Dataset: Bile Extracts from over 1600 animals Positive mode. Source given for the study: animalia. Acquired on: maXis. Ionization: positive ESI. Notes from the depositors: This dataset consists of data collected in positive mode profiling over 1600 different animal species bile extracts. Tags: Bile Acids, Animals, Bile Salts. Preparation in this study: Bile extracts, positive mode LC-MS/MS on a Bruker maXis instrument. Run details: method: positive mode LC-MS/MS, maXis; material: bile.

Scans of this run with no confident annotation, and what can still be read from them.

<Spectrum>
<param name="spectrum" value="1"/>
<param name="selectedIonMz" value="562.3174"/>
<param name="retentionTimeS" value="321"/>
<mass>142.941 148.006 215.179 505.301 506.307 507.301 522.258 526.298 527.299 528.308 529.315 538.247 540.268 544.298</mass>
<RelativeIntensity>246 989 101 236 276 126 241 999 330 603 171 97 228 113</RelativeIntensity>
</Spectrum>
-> Tentative composition C29H49NNaO6S+. Class: Steroids and steroid derivatives. Confidence 0.61.
Assigned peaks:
- m/z 505.301 C29H45O5S+ (loss of H4NNaO)
- m/z 215.179 C16H23+
- m/z 148.006 C4H6NO3S+
- m/z 142.941 C2NaO4S+
Structure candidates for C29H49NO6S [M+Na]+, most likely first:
- CC(=CCCC(C)C1CCC2C3C(O)CC4CC(O)CCC4(C)C3CCC12C)C(=O)NCCS(=O)(=O)O (in silico) 7%
- CCC1C(=O)C2C3CCC(C(C)CC(C)C(=O)NCCS(=O)(=O)O)C3(C)CCC2C2(C)CCC(O)CC12 5%
- other 88%

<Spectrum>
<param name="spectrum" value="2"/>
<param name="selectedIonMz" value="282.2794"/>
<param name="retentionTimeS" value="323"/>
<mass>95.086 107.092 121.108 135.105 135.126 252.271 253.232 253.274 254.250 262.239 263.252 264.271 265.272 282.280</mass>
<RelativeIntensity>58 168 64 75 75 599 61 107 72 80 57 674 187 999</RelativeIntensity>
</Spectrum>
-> Composition C18H36NO+; not identified further. This scan alone may not settle the call.

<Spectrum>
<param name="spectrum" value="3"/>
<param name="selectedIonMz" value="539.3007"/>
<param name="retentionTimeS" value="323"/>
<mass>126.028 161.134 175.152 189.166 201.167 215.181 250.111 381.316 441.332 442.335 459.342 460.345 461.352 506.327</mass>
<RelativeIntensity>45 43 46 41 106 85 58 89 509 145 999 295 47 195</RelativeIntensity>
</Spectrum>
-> Ion C27H48NaO7S+, likely [M+Na]+ of C27H48O7S; structure open. Class: Steroids and steroid derivatives. Confidence 0.82.
Assigned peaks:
- m/z 459.342 C27H48NaO4+ (loss of SO3)
- m/z 441.332 C27H46NaO3+ (loss of H2O4S)
- m/z 215.181 C16H23+
- m/z 201.167 C12H25S+
- m/z 189.166 C11H25S+
- m/z 175.152 C10H23S+

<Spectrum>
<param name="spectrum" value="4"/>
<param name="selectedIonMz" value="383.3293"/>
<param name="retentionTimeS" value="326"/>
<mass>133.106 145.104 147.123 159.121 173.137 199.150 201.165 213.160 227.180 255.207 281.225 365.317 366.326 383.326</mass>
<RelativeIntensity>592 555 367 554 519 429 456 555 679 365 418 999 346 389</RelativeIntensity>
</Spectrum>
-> Composition C27H43O+; not identified further. This scan alone may not settle the call. Much of the strong signal is not assigned to this ion.

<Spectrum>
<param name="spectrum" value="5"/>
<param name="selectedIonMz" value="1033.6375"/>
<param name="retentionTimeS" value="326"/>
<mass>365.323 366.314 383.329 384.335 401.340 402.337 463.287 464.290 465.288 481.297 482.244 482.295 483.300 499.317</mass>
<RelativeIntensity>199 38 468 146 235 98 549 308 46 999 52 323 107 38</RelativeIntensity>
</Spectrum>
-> Tentative composition C54H97O14S2+. Class: Steroids and steroid derivatives. Confidence 0.83.
Assigned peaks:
- m/z 482.295 C37H38+•
- m/z 464.290 C30H40O4+•
- m/z 401.340 C27H45O2+
- m/z 383.329 C27H43O+
- m/z 365.323 C24H45S+

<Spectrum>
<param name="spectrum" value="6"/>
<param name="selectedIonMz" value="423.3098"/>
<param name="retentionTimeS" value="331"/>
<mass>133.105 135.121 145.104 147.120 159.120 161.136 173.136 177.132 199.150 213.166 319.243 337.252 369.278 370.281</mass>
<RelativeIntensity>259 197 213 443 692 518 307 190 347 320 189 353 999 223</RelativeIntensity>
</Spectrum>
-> Composition C25H43O5+; not identified further. This scan alone may not settle the call. Much of the strong signal is not assigned to this ion.

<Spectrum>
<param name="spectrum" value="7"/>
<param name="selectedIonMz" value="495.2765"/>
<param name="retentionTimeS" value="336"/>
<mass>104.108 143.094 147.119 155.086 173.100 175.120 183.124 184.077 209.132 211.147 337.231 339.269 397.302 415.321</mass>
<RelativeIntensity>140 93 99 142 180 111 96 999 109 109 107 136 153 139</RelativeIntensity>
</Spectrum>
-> Precursor loses SO3 to 415.321, H3PO4 to 397.302. Fragments with one fitting formula: 155.086 C12H11+. No confident formula. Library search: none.

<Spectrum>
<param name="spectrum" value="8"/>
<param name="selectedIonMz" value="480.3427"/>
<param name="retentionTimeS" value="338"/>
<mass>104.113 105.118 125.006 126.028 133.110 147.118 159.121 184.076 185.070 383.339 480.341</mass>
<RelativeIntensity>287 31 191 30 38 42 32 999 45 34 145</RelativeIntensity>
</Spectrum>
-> Composition C24H51NO6P+; not identified further.

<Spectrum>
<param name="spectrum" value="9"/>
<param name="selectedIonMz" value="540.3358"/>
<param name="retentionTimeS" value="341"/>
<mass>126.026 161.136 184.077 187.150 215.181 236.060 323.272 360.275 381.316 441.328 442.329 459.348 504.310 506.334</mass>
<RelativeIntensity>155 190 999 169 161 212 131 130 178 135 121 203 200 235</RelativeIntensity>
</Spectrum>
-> Tentative composition C29H50NO6S+.

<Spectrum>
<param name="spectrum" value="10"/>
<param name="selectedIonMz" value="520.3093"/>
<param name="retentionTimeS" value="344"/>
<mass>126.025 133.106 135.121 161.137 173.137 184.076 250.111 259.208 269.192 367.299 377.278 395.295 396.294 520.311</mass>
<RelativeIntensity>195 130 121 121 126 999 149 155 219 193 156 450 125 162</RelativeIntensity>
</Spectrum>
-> No confident formula. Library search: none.

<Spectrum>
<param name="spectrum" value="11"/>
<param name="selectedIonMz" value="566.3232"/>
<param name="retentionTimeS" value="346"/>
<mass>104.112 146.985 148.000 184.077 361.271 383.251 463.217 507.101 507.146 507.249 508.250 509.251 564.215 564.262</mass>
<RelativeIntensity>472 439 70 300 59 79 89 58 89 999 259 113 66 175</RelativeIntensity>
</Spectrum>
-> Tentative composition C28H50NNaO7P+. This ion alone may not settle the call. Confidence 0.69.
Assigned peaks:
- m/z 507.249 C25H41NaO7P+ (loss of C3H9N)
- m/z 361.271 C21H38NaO3+
- m/z 184.077 C12H10NO+
- m/z 148.000 C5H3NNaO3+
- m/z 146.985 C4H4O4P+

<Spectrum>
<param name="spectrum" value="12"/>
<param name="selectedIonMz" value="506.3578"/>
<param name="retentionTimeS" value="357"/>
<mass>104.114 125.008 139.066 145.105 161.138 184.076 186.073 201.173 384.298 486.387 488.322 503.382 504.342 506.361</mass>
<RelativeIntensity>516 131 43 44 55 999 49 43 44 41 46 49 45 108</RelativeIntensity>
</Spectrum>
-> Ion C26H53NO6P+, likely [M+H]+ of C26H52NO6P; structure open. Confidence 0.76.
Assigned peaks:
- m/z 506.361 C26H53NO6P+ (precursor)
- m/z 184.076 C12H10NO+

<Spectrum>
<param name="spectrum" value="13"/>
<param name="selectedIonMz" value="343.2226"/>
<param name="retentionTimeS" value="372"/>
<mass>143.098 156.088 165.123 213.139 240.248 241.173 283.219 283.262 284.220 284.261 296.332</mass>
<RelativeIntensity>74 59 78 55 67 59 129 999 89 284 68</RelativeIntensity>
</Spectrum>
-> Tentative composition C20H32NaO3+. This scan alone may not settle the call. Much of the strong signal is not assigned to this ion.

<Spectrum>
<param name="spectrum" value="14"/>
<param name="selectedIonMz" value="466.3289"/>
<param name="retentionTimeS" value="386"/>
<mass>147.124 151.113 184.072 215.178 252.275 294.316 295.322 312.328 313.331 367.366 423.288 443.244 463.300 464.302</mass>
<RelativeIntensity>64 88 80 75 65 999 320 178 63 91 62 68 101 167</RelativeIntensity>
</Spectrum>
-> Likely the lipid LPE O-18:1 (C23H48NO6P, [M+H]+). Confidence 0.73.
Assigned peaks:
- m/z 423.288 C21H44O6P+ (loss of C2H5N)
- m/z 312.328 C20H42NO+
- m/z 294.316 C20H40N+
- m/z 215.178 C16H23+
- m/z 184.072 C5H15NO4P+
- m/z 151.113 C10H15O+

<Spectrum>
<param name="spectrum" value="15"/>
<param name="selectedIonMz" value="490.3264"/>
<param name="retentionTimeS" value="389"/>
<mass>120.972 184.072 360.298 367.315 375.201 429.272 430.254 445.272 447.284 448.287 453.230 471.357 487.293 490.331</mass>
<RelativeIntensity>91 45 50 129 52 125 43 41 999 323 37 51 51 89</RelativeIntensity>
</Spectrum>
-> A weak lead: LPE O-18:0, C23H50NO6P, [M+Na]+. This scan alone may not settle the call. Confidence 0.52.
Assigned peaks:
- m/z 490.331 C23H50NNaO6P+ (precursor)
- m/z 447.284 C21H45NaO6P+ (loss of C2H5N)
- m/z 429.272 C21H43NaO5P+ (loss of C2H7NO)

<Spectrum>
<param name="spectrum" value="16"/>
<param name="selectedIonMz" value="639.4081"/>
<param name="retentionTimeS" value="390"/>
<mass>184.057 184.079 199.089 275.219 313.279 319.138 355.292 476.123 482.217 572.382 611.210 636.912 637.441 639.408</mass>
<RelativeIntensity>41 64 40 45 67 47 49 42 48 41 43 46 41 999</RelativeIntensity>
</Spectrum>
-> Tentative composition C33H60NaO10+. This scan alone may not settle the call.

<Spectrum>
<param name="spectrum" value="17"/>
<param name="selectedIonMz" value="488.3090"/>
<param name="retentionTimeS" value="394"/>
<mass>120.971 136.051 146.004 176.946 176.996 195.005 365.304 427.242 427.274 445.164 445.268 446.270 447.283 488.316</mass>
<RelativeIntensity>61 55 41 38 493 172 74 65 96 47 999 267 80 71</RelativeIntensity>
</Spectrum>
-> A weak lead: LPE O-18:1, C23H48NO6P, [M+Na]+. Confidence 0.61.
Assigned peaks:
- m/z 488.316 C23H48NNaO6P+ (precursor)
- m/z 447.283 C21H45NaO6P+ (loss of C2H3N)
- m/z 445.268 C21H43NaO6P+ (loss of C2H5N)
- m/z 365.304 C21H42NaO3+

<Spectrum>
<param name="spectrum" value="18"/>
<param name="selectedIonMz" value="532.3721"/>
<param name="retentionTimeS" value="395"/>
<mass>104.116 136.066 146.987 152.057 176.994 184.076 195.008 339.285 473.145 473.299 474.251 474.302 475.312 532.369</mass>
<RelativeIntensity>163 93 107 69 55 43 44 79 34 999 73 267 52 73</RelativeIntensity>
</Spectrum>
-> A weak lead: LPC O-18:0, C26H56NO6P, [M+Na]+. Confidence 0.56.
Assigned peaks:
- m/z 532.369 C26H56NNaO6P+ (precursor)
- m/z 473.299 C23H47NaO6P+ (loss of C3H9N)
- m/z 339.285 C19H40NaO3+

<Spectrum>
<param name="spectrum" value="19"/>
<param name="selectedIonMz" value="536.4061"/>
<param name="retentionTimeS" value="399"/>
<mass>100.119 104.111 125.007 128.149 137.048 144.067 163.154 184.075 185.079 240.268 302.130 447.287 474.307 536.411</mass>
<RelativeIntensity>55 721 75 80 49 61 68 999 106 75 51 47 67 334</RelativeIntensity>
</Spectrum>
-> Composition C28H59NO6P+; not identified further.

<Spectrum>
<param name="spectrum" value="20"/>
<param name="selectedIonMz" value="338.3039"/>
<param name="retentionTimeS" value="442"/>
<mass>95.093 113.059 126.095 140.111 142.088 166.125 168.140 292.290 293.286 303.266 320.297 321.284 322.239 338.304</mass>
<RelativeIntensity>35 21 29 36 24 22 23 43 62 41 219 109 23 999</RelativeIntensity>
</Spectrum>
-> Composition C21H40NO2+; not identified further.

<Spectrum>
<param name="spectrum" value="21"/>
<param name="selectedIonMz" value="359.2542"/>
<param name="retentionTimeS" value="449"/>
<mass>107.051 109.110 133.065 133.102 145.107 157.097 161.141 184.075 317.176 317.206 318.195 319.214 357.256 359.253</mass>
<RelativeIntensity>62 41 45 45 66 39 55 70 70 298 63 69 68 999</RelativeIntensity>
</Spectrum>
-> Tentative composition C21H36NaO3+. This scan alone may not settle the call.

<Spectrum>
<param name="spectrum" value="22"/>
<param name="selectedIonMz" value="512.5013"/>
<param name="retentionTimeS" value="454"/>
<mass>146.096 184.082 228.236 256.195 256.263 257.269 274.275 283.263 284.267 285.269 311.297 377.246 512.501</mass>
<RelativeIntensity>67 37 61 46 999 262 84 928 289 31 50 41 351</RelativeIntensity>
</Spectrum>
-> Composition C32H66NO3+; not identified further. This scan alone may not settle the call. Confidence 0.95.
Assigned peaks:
- m/z 512.501 C32H66NO3+ (precursor)
- m/z 283.263 C18H35O2+
- m/z 274.275 C16H36NO2+
- m/z 256.263 C16H34NO+

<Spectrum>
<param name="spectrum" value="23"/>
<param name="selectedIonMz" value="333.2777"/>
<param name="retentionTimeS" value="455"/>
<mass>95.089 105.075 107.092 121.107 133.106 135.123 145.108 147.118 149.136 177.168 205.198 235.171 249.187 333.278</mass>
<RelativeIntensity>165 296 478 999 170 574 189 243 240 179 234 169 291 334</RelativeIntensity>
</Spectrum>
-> Tentative composition C22H37O2+. This scan alone may not settle the call. Much of the strong signal is not assigned to this ion.

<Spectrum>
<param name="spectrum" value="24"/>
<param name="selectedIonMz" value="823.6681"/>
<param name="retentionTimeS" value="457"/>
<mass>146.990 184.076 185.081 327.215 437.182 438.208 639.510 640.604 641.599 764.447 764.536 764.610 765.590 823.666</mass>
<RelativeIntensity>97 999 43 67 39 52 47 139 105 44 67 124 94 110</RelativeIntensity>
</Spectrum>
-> Likely the lipid SM 43:4;O2 (C48H91N2O6P, [M+H]+). Confidence 0.76.
Assigned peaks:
- m/z 823.666 C48H92N2O6P+ (precursor)
- m/z 765.590 C44H82N2O6P+ (loss of C4H10)
- m/z 764.610 C46H85O6P+•
- m/z 640.604 C43H78NO2+
- m/z 639.510 C38H72O5P+
- m/z 184.076 C12H10NO+

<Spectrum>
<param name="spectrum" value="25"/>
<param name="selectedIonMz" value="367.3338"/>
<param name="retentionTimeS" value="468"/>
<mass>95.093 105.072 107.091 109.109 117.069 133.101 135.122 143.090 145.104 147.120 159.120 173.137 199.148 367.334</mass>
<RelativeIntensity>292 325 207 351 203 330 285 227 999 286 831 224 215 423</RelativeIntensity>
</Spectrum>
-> Tentative composition C27H43+. Much of the strong signal is not assigned to this ion.

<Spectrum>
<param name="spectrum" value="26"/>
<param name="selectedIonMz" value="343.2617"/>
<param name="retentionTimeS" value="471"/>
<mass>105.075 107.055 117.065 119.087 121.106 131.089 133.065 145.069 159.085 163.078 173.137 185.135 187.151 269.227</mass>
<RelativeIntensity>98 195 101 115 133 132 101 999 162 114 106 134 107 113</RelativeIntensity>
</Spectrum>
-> Tentative composition C23H35O2+. This scan alone may not settle the call. Much of the strong signal is not assigned to this ion.

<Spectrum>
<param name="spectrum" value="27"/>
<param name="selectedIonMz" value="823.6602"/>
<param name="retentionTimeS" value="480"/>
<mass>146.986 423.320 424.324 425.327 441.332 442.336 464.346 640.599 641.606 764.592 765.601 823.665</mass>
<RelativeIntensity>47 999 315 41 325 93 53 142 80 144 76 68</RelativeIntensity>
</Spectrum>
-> Tentative composition C54H88NaO4+. This scan alone may not settle the call.

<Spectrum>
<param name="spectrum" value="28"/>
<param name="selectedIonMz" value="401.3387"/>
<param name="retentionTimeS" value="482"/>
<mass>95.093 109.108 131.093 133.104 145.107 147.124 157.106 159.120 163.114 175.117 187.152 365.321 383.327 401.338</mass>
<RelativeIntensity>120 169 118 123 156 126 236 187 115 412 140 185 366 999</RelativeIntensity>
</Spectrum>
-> Precursor loses 2 H2O to 365.321. Fragments with one fitting formula: 147.124 C5H15N4O+, 145.107 C5H13N4O+. No confident formula. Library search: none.

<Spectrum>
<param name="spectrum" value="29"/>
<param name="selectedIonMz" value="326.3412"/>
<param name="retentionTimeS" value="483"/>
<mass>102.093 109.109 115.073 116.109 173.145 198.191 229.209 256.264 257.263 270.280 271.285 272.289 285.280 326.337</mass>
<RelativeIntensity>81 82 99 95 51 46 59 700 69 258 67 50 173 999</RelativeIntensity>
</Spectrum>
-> Precursor loses C4H8 to 270.280. Tentative formulas, best first: C21H44NO+ (score 0.47, explains 33%). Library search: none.
